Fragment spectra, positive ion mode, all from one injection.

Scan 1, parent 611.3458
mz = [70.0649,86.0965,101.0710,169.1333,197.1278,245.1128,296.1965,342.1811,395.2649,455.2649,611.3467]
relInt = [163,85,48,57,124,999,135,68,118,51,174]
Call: By mass alone: 169.1333 C9H17N2O+, 86.0965 C5H12N+, 70.0649 C4H8N+. Possible markers: 70.0649 (proline immonium). No formula scored well. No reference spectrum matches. RT 410 s.

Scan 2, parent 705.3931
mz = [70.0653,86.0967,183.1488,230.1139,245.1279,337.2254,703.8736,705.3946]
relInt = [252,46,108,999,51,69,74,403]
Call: By mass alone: 70.0653 C4H8N+. Possible markers: 70.0653 (proline immonium). Ranked ion formulas (unconfirmed): C37H57N2O11+ (score 0.12, explains 91%). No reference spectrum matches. RT 415 s.

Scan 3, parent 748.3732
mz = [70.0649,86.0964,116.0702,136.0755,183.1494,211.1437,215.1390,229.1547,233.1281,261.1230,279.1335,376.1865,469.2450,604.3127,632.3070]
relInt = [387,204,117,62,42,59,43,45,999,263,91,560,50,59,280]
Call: Best ion formula, uncertain: C39H51N6O9+. What was isolated is the M+1 isotope of that ion. (p = 0.61). RT 416 s.

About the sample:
Organism or sample type: Burkholderia multivorans
Acquired on: impact II
Run details: time: 24 h; treatment: untreated control; strain: CF2; extract: solid-phase extraction; medium: LB
Data set: Molecular Networking Example Dataset - Burkholderia LB
